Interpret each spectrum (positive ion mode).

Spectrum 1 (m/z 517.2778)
* 70.0655	30 = C4H8N+
* 72.0810	21 = C4H10N+
* 84.0808	7 = C5H10N+
* 86.0966	39 = C5H12N+
* 110.0714	4 = C5H8N3+
* 116.0706	12 = C5H10NO2+
* 129.1020	4 = C6H13N2O+
* 239.0894	10 = C11H12N4NaO+
* 301.0722	7 = C17H12NNaO3+•
* 517.2788	100 = precursor
Annotation: Ion C28H38N4NaO4+, likely [M+Na]+ of C28H38N4O4; structure open. Another ion of the same compound would help confirm this. It comes off at 2.0 min.

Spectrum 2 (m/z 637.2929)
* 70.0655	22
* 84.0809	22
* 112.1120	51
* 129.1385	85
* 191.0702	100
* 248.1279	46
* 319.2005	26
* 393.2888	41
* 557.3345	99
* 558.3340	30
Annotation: Losses from the precursor: SO3 to 557.3345. By mass alone: 129.1385 C7H17N2+, 112.1120 C7H14N+, 84.0809 C5H10N+, 70.0655 C4H8N+. Possible markers: 84.0809 (lysine or pipecolate immonium), 70.0655 (proline immonium). It comes off at 2.1 min.

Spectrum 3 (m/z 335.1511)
* 72.0810	20
* 81.0701	16 = C6H9+
* 107.0855	13 = C8H11+
* 123.0440	51 = C7H7O2+
* 125.0961	100 = C8H13O+
* 143.1066	45 = C8H15O2+
* 143.1179	17
* 149.0598	18 = C9H9O2+
* 175.0753	43 = C11H11O2+
* 299.1270	27 = C18H19O4+
Annotation: Ion C18H23O6+, likely [M+H]+ of C18H22O6; structure open. This scan alone may not settle the call. It comes off at 2.1 min.

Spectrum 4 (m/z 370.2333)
* 70.0654	4 = C4H8N+
* 84.0809	3 = C5H10N+
* 86.0965	5 = C5H12N+
* 95.0605	5 = C5H7N2+
* 110.0713	48 = C5H8N3+
* 112.0869	4 = C5H10N3+
* 156.0769	20 = C6H10N3O2+
* 324.2277	22 = C17H30N3O3+
* 325.2318	6
* 370.2338	100 = precursor
Annotation: Best ion formula, uncertain: C18H32N3O5+. Likely class: Carboxylic acids and derivatives. It comes off at 2.1 min.

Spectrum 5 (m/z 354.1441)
* 130.0651	55 = C9H8N+
* 150.0550	100 = C8H8NO2+
* 152.0706	76 = C8H10NO2+
* 163.0868	29 = C9H11N2O+
* 225.0870	54 = C10H13N2O4+
* 275.1173	32 = C18H15N2O+
* 281.1280	66 = C17H17N2O2+
* 292.1441	26 = C18H18N3O+
* 310.1541	34 = C18H20N3O2+
* 354.1446	40 = precursor
Annotation: Tentatively Cc1ncc(CO)c(C2NC(C(=O)O)Cc3c2[nH]c2ccccc32)c1O (C19H19N3O4, [M+H]+). It comes off at 2.1 min.
Chance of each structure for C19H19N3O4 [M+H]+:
- Cc1ncc(CO)c(C2NC(C(=O)O)Cc3c2[nH]c2ccccc32)c1O (53%)
- something else (47%)

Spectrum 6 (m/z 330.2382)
* 70.0654	6 = C4H8N+
* 72.0811	100 = C4H10N+
* 84.0809	6 = C5H10N+
* 86.0965	16 = C5H12N+
* 132.1018	4 = C6H14NO2+
* 171.1492	67 = C9H19N2O+
* 172.1526	8
* 185.1647	6 = C10H21N2O+
* 199.1440	30 = C10H19N2O2+
* 231.1704	7 = C11H23N2O3+
Annotation: Ion C16H32N3O4+, likely [M+H]+ of C16H31N3O4; structure open. It comes off at 2.1 min.
Chance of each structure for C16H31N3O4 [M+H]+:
- Val-Val-Leu, CC(C)CC(NC(=O)C(NC(=O)C(N)C(C)C)C(C)C)C(=O)O (29%)
- Val-Val-Ile, CCC(C)C(NC(=O)C(NC(=O)C(N)C(C)C)C(C)C)C(=O)O (18%)
- something else (53%)

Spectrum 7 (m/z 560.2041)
* 70.0655	29 = C4H8N+
* 72.0810	27 = C4H10N+
* 84.0809	11 = C5H10N+
* 86.0965	46 = C5H12N+
* 116.0706	15 = C5H10NO2+
* 120.0807	6 = C8H10N+
* 316.1996	63 = C16H27N3NaO2+
* 480.2467	100 = C25H35N3NaO5+
* 481.2486	27
* 560.2045	15 = precursor
Annotation: Ion C25H35N3NaO8S+, likely [M+Na]+ of C25H35N3O8S; structure open. Another ion of the same compound would help confirm this. It comes off at 2.1 min.

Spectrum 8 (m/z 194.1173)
* 58.0656	16 = C3H8N+
* 81.0699	6 = C6H9+
* 133.1011	26 = C10H13+
* 135.0440	49 = C8H7O2+
* 135.1168	5 = C10H15+
* 136.0469	5
* 145.0283	11
* 153.0546	12
* 177.0546	17
* 194.1174	100 = precursor
Annotation: Ion C11H16NO2+, likely [M+H]+ of C11H15NO2; structure open. It comes off at 2.1 min.

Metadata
Source: Mus musculus
Acquired on: Q Exactive
Study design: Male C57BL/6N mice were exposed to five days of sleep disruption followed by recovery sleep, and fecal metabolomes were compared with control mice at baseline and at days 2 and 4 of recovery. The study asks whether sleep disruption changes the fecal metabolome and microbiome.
Material: feces
Method: C18 UHPLC, Q Exactive, positive mode
Strain: C57BL/6N
Data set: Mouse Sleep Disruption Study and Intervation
